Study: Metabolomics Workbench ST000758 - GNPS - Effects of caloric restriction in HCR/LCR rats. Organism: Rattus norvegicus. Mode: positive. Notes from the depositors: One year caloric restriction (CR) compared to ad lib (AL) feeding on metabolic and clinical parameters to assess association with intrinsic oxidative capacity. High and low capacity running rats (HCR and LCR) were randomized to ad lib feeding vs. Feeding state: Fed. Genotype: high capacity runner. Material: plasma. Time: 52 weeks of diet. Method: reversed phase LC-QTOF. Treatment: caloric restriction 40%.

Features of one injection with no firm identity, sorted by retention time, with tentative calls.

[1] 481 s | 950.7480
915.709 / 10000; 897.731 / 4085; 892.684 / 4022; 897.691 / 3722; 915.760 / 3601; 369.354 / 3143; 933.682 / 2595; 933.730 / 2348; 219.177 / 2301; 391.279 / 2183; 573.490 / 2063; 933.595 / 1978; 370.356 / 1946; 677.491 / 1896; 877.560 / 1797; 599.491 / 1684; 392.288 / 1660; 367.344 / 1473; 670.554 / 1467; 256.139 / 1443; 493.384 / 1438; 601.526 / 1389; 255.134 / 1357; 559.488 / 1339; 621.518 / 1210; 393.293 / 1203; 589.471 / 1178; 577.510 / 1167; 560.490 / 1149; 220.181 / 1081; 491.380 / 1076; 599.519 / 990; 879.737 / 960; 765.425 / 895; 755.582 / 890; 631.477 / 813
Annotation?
Tentative composition C57H101NNaO8+. Another ion of the same compound would help confirm this.
Peaks:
  677.491 C39H67NO8+•
  670.554 C44H73NNaO2+
  599.519 C41H68NaO+
  599.491 C35H67O7+
  589.471 C33H65O8+
  577.510 C36H67NO4+•
  560.490 C32H66NO6+
  491.380 C33H49NO2+•
  369.354 C27H45+
  256.139 C9H22NO7+

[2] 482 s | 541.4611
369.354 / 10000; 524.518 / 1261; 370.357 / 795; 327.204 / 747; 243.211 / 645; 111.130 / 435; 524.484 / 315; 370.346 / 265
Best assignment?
Tentative composition C36H61O3+. Class: Steroids and steroid derivatives. This scan alone may not settle the call.
Possible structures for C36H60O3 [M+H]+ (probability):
  CC(C)CCCC(C)C1CCC2C3CC=C4CC(OC(=O)CCCCCCCC=O)CCC4(C)C3CCC12C (0.24)
  CC(=O)CCCCCCC(=O)OC1CCC2(C)C(=CCC3C2CCC2(C)C(C(C)CCCC(C)C)CCC32)C1 (0.08)
  none of these (0.68)
Peaks:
  369.354 C27H45+
  243.211 C18H27+

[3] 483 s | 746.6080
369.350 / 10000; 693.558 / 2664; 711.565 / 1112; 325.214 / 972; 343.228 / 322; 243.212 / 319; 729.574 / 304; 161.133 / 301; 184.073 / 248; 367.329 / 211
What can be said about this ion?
Probably CE 22:6;O2, C49H76O4, as [M+NH4]+.
Peaks:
  693.558 C49H73O2+ loss of 2 H2O + NH3
  369.350 C27H45+

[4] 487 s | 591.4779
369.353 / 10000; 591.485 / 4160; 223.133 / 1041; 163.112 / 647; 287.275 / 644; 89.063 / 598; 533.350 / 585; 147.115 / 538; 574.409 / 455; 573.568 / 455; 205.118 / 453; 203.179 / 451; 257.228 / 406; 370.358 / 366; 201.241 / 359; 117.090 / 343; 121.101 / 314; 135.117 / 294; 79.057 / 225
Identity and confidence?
Tentatively Cc1ccc(OCCCCCC(=O)OC2CCC3(C)C(=CCC4C3CCC3(C)C(C(C)CCCC(C)C)CCC43)C2)cc1 or a related isomer (C40H62O3, [M+H]+). This scan alone may not settle the call.
Possible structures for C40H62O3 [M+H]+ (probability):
  Cc1ccc(OCCCCCC(=O)OC2CCC3(C)C(=CCC4C3CCC3(C)C(C(C)CCCC(C)C)CCC43)C2)cc1 (0.20)
  CCCCCCOc1ccc(C(=O)OC2CCC3(C)C(=CCC4C3CCC3(C)C(C(C)CCCC(C)C)CCC43)C2)cc1 (0.18)
  CCCCCCCCC1CCC2C3CC=C4CC(OC(=O)Oc5ccc(CCCCCC)cc5)CCC4(C)C3CCC12C (0.07)
  CCCCCCOc1ccccc1C(=O)OC1CCC2(C)C(=CCC3C2CCC2(C)C(C(C)CCCC(C)C)CCC32)C1 (0.05)
  none of these (0.50)
Peaks:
  591.485 C40H63O3+ precursor
  369.353 C27H45+
  287.275 C21H35+
  257.228 C19H29+
  223.133 C13H19O3+
  203.179 C15H23+
  163.112 C11H15O+

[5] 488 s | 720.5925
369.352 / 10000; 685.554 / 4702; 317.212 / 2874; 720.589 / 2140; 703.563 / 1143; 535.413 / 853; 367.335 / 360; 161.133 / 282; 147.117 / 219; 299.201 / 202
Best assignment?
Tentatively CCCCCC(O)C=CC1C(=O)C=CC1CC=CCCCC(=O)OC1CCC2(C)C(=CCC3C2CCC2(C)C(C(C)CCCC(C)C)CCC32)C1 (C47H74O4, [M+NH4]+). Class: Steroids and steroid derivatives.
Possible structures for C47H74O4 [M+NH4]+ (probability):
  CCCCCC(O)C=CC1C(=O)C=CC1CC=CCCCC(=O)OC1CCC2(C)C(=CCC3C2CCC2(C)C(C(C)CCCC(C)C)CCC32)C1 (0.59)
  none of these (0.41)
Peaks:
  720.589 C47H78NO4+ precursor
  685.554 C47H73O3+ loss of H2O + NH3
  535.413 C36H55O3+
  369.352 C27H45+
  317.212 C20H29O3+

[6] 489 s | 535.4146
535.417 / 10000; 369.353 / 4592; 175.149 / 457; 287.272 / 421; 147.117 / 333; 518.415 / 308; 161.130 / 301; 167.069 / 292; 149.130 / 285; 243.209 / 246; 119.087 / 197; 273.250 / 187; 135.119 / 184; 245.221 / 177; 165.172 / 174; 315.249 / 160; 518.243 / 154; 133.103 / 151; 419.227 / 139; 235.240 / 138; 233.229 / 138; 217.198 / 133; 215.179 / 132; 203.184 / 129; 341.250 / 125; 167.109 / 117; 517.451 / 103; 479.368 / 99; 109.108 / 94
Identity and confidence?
Ion C36H55O3+, likely [M+H]+ of C36H54O3; structure open.
Possible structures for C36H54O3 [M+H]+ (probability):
  CCOc1ccc(C(=O)OC2CCC3(C)C(=CCC4C3CCC3(C)C(C(C)CCCC(C)C)CCC43)C2)cc1 (0.23)
  CC(C)CCCC(C)C1CCC2C3CC=C4CC(OC(=O)C(C)Oc5ccccc5)CCC4(C)C3CCC12C (0.10)
  CCCCCCCCC1CCC2C3CC=C4CC(OC(=O)C(C)Oc5ccccc5)CCC4(C)C3CCC12C (0.10)
  CCc1cccc(OC(=O)OC2CCC3(C)C(=CCC4C3CCC3(C)C(C(C)CCCC(C)C)CCC43)C2)c1 (0.09)
  CCCCCCCCC1CCC2C3CC=C4CC(OC(=O)Oc5cccc(CC)c5)CCC4(C)C3CCC12C (0.07)
  none of these (0.41)
Peaks:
  535.417 C36H55O3+ precursor
  369.353 C27H45+
  287.272 C21H35+
  175.149 C13H19+
  147.117 C11H15+
  119.087 C9H11+

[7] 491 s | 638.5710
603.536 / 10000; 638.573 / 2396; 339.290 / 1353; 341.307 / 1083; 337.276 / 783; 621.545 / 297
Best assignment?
Ion C39H76NO5+, likely [M+NH4]+ of C39H72O5; structure open. Class: Glycerolipids.
Peaks:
  638.573 C39H76NO5+ precursor
  603.536 C39H71O4+ loss of H2O + NH3
  341.307 C21H41O3+
  339.290 C21H39O3+
  337.276 C21H37O3+

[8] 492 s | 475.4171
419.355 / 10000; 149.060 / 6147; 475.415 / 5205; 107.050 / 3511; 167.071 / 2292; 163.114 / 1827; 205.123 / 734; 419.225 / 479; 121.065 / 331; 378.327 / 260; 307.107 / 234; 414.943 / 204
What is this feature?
Tentatively octadecyl 3-(3-tert-butyl-4-hydroxyphenyl)propanoate, CCCCCCCCCCCCCCCCCCOC(=O)CCc1ccc(O)c(C(C)(C)C)c1 or a related isomer (C31H54O3, [M+H]+). Class: Fatty Acyls.
Possible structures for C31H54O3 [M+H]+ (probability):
  octadecyl 3-(3-tert-butyl-4-hydroxyphenyl)propanoate, CCCCCCCCCCCCCCCCCCOC(=O)CCc1ccc(O)c(C(C)(C)C)c1 (0.58)
  tetradecyl 3-(3,5-ditert-butyl-4-hydroxyphenyl)propanoate, CCCCCCCCCCCCCCOC(=O)CCc1cc(C(C)(C)C)c(O)c(C(C)(C)C)c1 (0.06)
  octadecan-2-yl 3-(3-tert-butyl-4-hydroxyphenyl)propanoate, CCCCCCCCCCCCCCCCC(C)OC(=O)CCc1ccc(O)c(C(C)(C)C)c1 (0.04)
  octadecyl 3-(2-tert-butyl-4-hydroxyphenyl)propanoate, CCCCCCCCCCCCCCCCCCOC(=O)CCc1ccc(O)cc1C(C)(C)C (0.04)
  none of these (0.28)
Peaks:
  475.415 C31H55O3+ precursor
  419.355 C27H47O3+ loss of C4H8
  205.123 C13H17O2+
  167.071 C9H11O3+
  149.060 C9H9O2+
  107.050 C7H7O+

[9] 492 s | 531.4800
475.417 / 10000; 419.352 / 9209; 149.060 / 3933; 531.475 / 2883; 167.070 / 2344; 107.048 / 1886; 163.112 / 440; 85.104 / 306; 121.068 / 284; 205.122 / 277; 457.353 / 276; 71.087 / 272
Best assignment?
[M+H]+ of C35H62O3; probably Irganox 1076, CCCCCCCCCCCCCCCCCCOC(=O)CCc1cc(C(C)(C)C)c(O)c(C(C)(C)C)c1 or a near isomer. Class: Fatty Acyls.
Possible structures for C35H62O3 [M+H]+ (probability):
  Irganox 1076, CCCCCCCCCCCCCCCCCCOC(=O)CCc1cc(C(C)(C)C)c(O)c(C(C)(C)C)c1 (0.77)
  none of these (0.23)
Peaks:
  531.475 C35H63O3+ precursor
  475.417 C31H55O3+ loss of C4H8
  419.352 C27H47O3+
  167.070 C9H11O3+
  163.112 C11H15O+
  149.060 C9H9O2+
  107.048 C7H7O+

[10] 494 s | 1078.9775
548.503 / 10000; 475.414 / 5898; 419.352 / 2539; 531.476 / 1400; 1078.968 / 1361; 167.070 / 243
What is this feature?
Tentative composition C70H128NO6+. Another ion of the same compound would help confirm this. Some main peaks are unassigned, so the spectrum may be mixed.

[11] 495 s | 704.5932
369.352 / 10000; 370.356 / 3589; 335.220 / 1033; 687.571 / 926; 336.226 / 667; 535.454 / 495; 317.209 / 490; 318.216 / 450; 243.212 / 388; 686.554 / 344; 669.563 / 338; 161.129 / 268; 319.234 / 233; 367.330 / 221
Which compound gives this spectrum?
Tentative composition C47H78NO3+.
Peaks:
  687.571 C47H75O3+ loss of NH3
  535.454 C37H59O2+
  369.352 C27H45+

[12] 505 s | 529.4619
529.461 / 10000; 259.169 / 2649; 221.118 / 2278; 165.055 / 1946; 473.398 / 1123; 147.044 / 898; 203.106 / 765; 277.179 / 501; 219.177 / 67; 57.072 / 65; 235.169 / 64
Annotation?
Tentatively CCCCCCCCCCCCCCCCCCOC(=O)C=Cc1cc(C(C)(C)C)c(O)c(C(C)(C)C)c1 or a related isomer (C35H60O3, [M+H]+).
Possible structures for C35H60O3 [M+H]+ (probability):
  CCCCCCCCCCCCCCCCCCOC(=O)C=Cc1cc(C(C)(C)C)c(O)c(C(C)(C)C)c1 (0.67)
  none of these (0.33)
Peaks:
  529.461 C35H61O3+ precursor
  473.398 C31H53O3+ loss of C4H8
  277.179 C17H25O3+
  259.169 C17H23O2+
  221.118 C13H17O3+
  203.106 C13H15O2+
  165.055 C9H9O3+
  147.044 C9H7O2+

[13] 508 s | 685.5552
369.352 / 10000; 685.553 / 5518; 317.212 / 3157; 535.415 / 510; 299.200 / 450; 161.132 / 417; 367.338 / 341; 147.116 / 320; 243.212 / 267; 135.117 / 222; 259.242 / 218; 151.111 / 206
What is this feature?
Tentative composition C47H73O3+.
Possible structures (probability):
  CCCCCC(O)C=CC1C(=O)C=CC1CC=CCCCC(=O)OC1CCC2(C)C(=CCC3C2CCC2(C)C(C(C)CCCC(C)C)CCC32)C1 as [M+H-H2O]+ (0.12)
  CCCCCC=CC=C1C(=O)C=CC1CC=CCCCC(=O)OC1CCC2(C)C(=CCC3C2CCC2(C)C(C(C)CCCC(C)C)CCC32)C1 as [M+H]+ (in silico) (0.05)
  CCCCCC(O)C=CC1C(O)CC(=O)C1CC=CCCCC(=O)OC1CCC2(C)C(=CCC3C2CCC2(C)C(C(C)CCCC(C)C)CCC32)C1 as [M+H-2H2O]+ (0.05)
  none of these (0.78)
Peaks:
  685.553 C47H73O3+ precursor
  535.415 C36H55O3+
  369.352 C27H45+
  317.212 C20H29O3+
  299.200 C20H27O2+

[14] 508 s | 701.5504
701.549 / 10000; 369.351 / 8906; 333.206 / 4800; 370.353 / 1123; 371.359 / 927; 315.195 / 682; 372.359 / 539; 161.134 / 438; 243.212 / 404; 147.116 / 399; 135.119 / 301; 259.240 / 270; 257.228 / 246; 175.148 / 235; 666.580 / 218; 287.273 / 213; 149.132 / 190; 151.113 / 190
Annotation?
Tentative composition C47H73O4+.
Possible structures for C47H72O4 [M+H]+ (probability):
  CCCCC1CCC(c2ccc(OC(=O)CCC(=O)OC3CCC4(C)C(=CCC5C4CCC4(C)C(C(C)CCCC(C)C)CCC54)C3)cc2)CC1 (0.08)
  CC(C)CCCC(C)C1CCC2C3CC=C4CC(OC(=O)CCCC=CCC5C=CC(=O)C5=CC=CCCCCCO)CCC4(C)C3CCC12C (in silico) (0.07)
  none of these (0.85)
Peaks:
  701.549 C47H73O4+ precursor
  369.351 C27H45+
  333.206 C20H29O4+
  315.195 C20H27O3+
  243.212 C18H27+

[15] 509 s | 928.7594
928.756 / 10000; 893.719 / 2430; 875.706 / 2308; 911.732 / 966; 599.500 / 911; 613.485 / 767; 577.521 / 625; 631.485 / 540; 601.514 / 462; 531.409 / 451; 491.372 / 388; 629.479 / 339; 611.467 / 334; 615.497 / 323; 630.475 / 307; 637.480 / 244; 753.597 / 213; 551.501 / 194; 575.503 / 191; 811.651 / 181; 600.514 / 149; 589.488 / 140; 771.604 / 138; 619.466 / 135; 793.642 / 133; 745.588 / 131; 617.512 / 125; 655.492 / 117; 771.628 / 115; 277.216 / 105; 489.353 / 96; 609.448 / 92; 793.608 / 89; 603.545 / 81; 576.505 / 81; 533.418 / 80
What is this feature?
Tentative composition C57H102NO8+.
